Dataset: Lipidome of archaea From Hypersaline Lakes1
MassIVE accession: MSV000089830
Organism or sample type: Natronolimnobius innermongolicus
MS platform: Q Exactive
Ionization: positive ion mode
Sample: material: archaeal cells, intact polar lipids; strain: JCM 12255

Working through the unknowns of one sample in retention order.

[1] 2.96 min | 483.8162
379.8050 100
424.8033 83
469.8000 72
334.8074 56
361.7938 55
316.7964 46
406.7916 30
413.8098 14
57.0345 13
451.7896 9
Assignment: Reads as inorganic or metal-containing ion. Estimated probability 0.80.

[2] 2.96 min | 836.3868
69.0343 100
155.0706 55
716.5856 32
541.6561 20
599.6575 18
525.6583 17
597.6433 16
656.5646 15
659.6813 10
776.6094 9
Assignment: Tentative composition C45H58NO14+. Estimated probability 0.76.
Peak formulas, by exact mass: 69.0343: C4H5O+; 155.0706: C8H11O3+

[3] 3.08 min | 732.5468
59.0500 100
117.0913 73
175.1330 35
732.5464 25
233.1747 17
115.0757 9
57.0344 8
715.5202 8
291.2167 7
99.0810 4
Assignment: Tentatively PPG (12), CC(O)COC(C)COC(C)COC(C)COC(C)COC(C)COC(C)COC(C)COC(C)COC(C)COC(C)COC(C)CO (C36H74O13, [M+NH4]+). Class: Organooxygen compounds. Estimated probability 0.67.
Candidates for C36H74O13 [M+NH4]+, with the chance of each: PPG (12), CC(O)COC(C)COC(C)COC(C)COC(C)COC(C)COC(C)COC(C)COC(C)COC(C)COC(C)COC(C)CO (0.67); other (0.33)
Peak formulas, by exact mass: 57.0344: C3H5O+; 59.0500: C3H7O+; 99.0810: C6H11O+; 115.0757: C6H11O2+; 117.0913: C6H13O2+; 175.1330: C9H19O3+; 732.5464: precursor

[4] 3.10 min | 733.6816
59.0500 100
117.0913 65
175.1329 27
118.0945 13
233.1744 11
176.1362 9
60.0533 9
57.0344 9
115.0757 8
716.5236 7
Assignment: By mass alone: 117.0913 C6H13O2+, 115.0757 C6H11O2+.

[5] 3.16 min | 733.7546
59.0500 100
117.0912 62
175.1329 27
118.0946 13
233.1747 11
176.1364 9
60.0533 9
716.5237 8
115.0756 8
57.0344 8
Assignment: By mass alone: 117.0912 C6H13O2+, 115.0756 C6H11O2+.

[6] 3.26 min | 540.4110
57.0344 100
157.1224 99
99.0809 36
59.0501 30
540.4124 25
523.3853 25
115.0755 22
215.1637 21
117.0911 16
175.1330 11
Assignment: Likely formula C27H54O9 ([M+NH4]+, ion C27H58NO9+). Estimated probability 0.80.
Candidates for C27H54O9 [M+NH4]+, with the chance of each: C=CCOCC(C)OCC(C)OCC(C)OCC(C)OCC(C)OCC(C)OCC(C)OCC(C)O (in silico) (0.09); C=CCOC(C)COC(C)COC(C)COC(C)COC(C)COC(C)COC(C)COC(C)CO (in silico) (0.06); CCC(C)(C)C(=O)OCCCOCCCOCCCOCCCOCCCOCCCOCCCO (0.04); other (0.81)
Peak formulas, by exact mass: 57.0344: C3H5O+; 59.0501: C3H7O+; 99.0809: C6H11O+; 115.0755: C6H11O2+; 117.0911: C6H13O2+; 157.1224: C9H17O2+; 175.1330: C9H19O3+; 523.3853: C27H55O9+ loss of NH3; 540.4124: precursor

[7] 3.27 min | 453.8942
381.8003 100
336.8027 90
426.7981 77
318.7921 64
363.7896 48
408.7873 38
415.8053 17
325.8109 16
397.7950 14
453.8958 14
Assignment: Reads as inorganic or metal-containing ion. Estimated probability 0.80.

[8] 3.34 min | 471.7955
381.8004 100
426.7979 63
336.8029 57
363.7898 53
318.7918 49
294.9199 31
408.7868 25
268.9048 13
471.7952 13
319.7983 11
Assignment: Reads as inorganic or metal-containing ion. Estimated probability 0.80.
